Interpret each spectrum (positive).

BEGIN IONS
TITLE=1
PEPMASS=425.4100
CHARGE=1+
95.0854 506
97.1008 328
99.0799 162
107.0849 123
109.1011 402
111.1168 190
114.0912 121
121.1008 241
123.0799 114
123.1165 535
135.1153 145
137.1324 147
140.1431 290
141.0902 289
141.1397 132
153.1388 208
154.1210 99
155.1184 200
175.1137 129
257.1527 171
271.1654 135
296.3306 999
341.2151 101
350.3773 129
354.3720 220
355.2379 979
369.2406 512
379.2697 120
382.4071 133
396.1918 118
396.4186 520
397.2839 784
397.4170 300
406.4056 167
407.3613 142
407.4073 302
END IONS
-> Precursor loses CO to 397.4170, HNCO to 382.4071, C2H5NO2 to 350.3773. By mass alone: 155.1184 C8H15N2O+, 153.1388 C9H17N2+, 140.1431 C9H18N+, 137.1324 C10H17+, 123.1165 C9H15+, 121.1008 C9H13+, 111.1168 C8H15+, 109.1011 C8H13+, 107.0849 C8H11+, 97.1008 C7H13+, 95.0854 C7H11+. Elutes at 2497 s.

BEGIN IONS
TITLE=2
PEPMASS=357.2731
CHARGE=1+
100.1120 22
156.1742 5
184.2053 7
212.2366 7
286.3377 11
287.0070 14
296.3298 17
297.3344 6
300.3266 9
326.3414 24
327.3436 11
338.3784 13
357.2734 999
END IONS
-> By mass alone: 156.1742 C10H22N+, 100.1120 C6H14N+. Elutes at 2500 s.

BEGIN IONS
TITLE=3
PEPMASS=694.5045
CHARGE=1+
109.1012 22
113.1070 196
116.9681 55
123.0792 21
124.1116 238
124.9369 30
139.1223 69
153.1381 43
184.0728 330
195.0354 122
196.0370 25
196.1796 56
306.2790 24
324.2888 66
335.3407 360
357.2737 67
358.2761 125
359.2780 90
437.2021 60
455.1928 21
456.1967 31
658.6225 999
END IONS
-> By mass alone: 139.1223 C8H15N2+, 124.1116 C8H14N+, 113.1070 C6H13N2+. Elutes at 2502 s.

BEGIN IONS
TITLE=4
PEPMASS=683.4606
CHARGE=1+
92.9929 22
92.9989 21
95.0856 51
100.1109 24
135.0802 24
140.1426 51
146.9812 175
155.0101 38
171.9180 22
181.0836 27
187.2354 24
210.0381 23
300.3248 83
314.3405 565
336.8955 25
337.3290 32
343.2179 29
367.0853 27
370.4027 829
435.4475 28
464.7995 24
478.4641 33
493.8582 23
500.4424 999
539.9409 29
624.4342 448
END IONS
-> By mass alone: 140.1426 C9H18N+, 95.0856 C7H11+. Elutes at 2505 s.

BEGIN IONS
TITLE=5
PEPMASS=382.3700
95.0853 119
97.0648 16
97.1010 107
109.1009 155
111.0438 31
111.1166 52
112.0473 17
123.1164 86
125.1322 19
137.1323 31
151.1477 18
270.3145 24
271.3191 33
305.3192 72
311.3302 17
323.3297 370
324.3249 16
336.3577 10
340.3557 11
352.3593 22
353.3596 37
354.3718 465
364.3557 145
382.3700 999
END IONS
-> By mass alone: 137.1323 C10H17+, 123.1164 C9H15+, 111.1166 C8H15+, 109.1009 C8H13+, 97.1010 C7H13+, 95.0853 C7H11+. Elutes at 2506 s.

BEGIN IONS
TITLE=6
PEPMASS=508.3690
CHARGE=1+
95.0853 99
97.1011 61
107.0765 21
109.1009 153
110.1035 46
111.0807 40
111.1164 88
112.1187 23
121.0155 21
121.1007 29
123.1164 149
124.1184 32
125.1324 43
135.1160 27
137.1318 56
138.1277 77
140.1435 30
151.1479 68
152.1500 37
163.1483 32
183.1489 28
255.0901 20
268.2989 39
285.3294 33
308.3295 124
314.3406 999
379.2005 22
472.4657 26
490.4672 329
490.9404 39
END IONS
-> By mass alone: 151.1479 C11H19+, 138.1277 C9H16N+, 137.1318 C10H17+, 123.1164 C9H15+, 111.1164 C8H15+, 109.1009 C8H13+, 97.1011 C7H13+, 95.0853 C7H11+. Elutes at 2506 s.

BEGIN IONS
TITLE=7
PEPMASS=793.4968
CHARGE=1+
337.4100 34
359.3795 52
431.3703 189 C25H51O5+
457.3796 999
458.0393 59
483.4272 319
775.7292 154
END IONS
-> Best ion formula, uncertain: C42H75NaO10P+. Elutes at 2508 s.

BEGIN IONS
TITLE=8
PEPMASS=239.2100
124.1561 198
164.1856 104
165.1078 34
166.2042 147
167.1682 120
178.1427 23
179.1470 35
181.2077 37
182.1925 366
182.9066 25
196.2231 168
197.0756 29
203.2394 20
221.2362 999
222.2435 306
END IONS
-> Ion formula C14H27N2O+; adduct and structure open. A better scan would help confirm this. Some main peaks are unassigned, so the spectrum may be mixed. Elutes at 2508 s.

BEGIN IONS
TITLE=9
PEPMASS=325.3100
95.0851 615 C7H11+
97.1009 999 C7H13+
98.0666 153
98.0960 195
106.9621 136
109.1009 450 C8H13+
111.1165 830 C8H15+
116.9162 133
121.0997 181 C9H13+
123.1165 509 C9H15+
125.0956 173 C8H13O+
125.1319 210 C9H17+
135.1163 233 C10H15+ (C11H26O2 lost)
137.1327 182 C10H17+ (C11H24O2 lost)
139.1111 322 C9H15O+ (C12H26O lost)
149.1326 342 C11H17+ (C10H24O2 lost)
163.1480 270 C12H19+ (C9H22O2 lost)
177.1630 229 C13H21+ (C8H20O2 lost)
179.8029 156
185.9905 146
191.1780 245
209.1717 146
222.1497 139
267.2880 329
274.2478 137
274.8966 127
289.2885 924 C21H37+ (2 H2O lost)
307.2610 213
307.2966 775 C21H39O+ (H2O lost)
END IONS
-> Ion C21H41O2+, likely [M+H]+ of C21H40O2; structure open. Elutes at 2510 s.

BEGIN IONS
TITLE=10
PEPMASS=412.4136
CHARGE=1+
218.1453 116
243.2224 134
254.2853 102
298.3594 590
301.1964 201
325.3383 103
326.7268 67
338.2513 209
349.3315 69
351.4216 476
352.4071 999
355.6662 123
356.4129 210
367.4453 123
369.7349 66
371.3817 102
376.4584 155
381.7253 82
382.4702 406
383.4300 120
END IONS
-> Best ion formula, uncertain: C26H54NO2+. Elutes at 2512 s.

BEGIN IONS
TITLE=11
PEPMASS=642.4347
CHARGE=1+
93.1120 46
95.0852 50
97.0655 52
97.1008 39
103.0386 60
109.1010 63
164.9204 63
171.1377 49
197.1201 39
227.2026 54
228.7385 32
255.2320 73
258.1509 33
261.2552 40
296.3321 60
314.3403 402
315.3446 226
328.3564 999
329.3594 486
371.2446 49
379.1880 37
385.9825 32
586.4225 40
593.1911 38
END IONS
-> By mass alone: 109.1010 C8H13+, 103.0386 C4H7O3+, 97.0655 C6H9O+. Elutes at 2512 s.

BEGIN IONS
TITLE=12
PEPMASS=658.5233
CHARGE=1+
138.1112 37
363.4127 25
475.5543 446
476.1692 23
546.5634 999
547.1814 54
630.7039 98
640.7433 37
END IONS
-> Likely inorganic or metal-containing ion. A better scan would help confirm this. Elutes at 2514 s.

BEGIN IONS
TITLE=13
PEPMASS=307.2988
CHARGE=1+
93.0698 14 C7H9+
95.0854 130 C7H11+
97.0647 16 C6H9O+
97.1010 139 C7H13+
98.0963 26
107.0853 27 C8H11+
109.1009 122 C8H13+ (C13H26O lost)
111.0802 21 C7H11O+ (C14H28 lost)
111.1166 94 C8H15+ (C13H24O lost)
121.1009 71 C9H13+ (C12H26O lost)
123.1166 89 C9H15+ (C12H24O lost)
125.0956 15 C8H13O+ (C13H26 lost)
125.1322 29 C9H17+ (C12H22O lost)
135.1164 84 C10H15+ (C11H24O lost)
137.1320 49 C10H17+ (C11H22O lost)
138.1273 72
139.1113 14 C9H15O+ (C12H24 lost)
149.1320 64 C11H17+ (C10H22O lost)
151.1476 25 C11H19+ (C10H20O lost)
153.1379 38
163.1476 43 C12H19+ (C9H20O lost)
165.1634 18 C12H21+ (C9H18O lost)
177.1631 32 C13H21+ (C8H18O lost)
178.1585 59
179.1792 11 C13H23+ (C8H16O lost)
191.1788 26 C14H23+ (C7H16O lost)
193.1701 12
193.1948 18 C14H25+ (C7H14O lost)
205.1944 19 C15H25+ (C6H14O lost)
219.2096 15 C16H27+ (C5H12O lost)
233.2258 14 C17H29+ (C4H10O lost)
235.2167 12
250.2272 48
251.0460 40
289.2882 269 C21H37+ (H2O lost)
307.2975 999 C21H39O+ (precursor)
END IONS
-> Ion formula C21H39O+; adduct and structure open. Elutes at 2517 s.

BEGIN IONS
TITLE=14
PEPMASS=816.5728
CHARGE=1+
95.0857 44 C7H11+
95.9828 29
108.8755 29
115.0638 27
117.9681 34
124.9370 125
124.9993 55 C2H6O4P+
142.9480 46
176.9909 67
177.9726 30
184.0729 999 C5H15NO4P+
184.9280 29
185.0773 39
212.0224 32
264.2670 193 C18H34N+
303.7744 29
321.9342 35
453.2011 61
461.2031 175
462.2079 183
479.2127 179
480.2167 222
488.2144 49
503.3650 40
505.2321 42
536.2280 41
566.1235 29
706.9114 35
734.6072 34
END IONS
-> Probably PC 36:3;O2, C44H82NO10P, as [M+H]+. Elutes at 2524 s.

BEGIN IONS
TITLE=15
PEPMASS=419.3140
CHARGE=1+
95.0856 60 C7H11+
97.1012 34
99.0801 23
109.1006 53 C8H13+
121.1011 34
123.0795 25
123.1164 98 C9H15+
135.1160 28
137.0960 24
137.1320 50 C10H17+
139.1117 24
149.0229 999 C8H5O3+
151.1482 27
163.0743 31
163.1469 34
181.0853 82 C10H13O3+
257.8182 23
327.3427 26
387.3878 21
400.3582 29
401.3865 34
410.2479 20
419.3145 28 C26H43O4+ (precursor)
END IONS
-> Ion C26H43O4+, likely [M+H]+ of C26H42O4; structure open. Elutes at 2533 s.
Candidates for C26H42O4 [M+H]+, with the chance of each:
Diisononyl phthalate, CC(C)CCCCCCOC(=O)c1ccccc1C(=O)OCCCCCCC(C)C (30%)
2-(16-methylheptadecoxycarbonyl)benzoic acid, CC(C)CCCCCCCCCCCCCCCOC(=O)c1ccccc1C(=O)O (5%)
Octyl decyl phthalate, CCCCCCCCCCOC(=O)c1ccccc1C(=O)OCCCCCCCC (3%)
none of these (62%)

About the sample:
Sample origin: Homo sapiens
Instrument: LTQ Orbitrap Velos
Preparation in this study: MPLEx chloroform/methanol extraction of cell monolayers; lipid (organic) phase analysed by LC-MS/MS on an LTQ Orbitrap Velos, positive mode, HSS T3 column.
Run details: method: lipidomics LC-MS/MS positive mode, HSS T3 column, LTQ Orbitrap Velos; treatment: icMERS-CoV infection; time: 24 h; material: primary human airway epithelial cells
Project: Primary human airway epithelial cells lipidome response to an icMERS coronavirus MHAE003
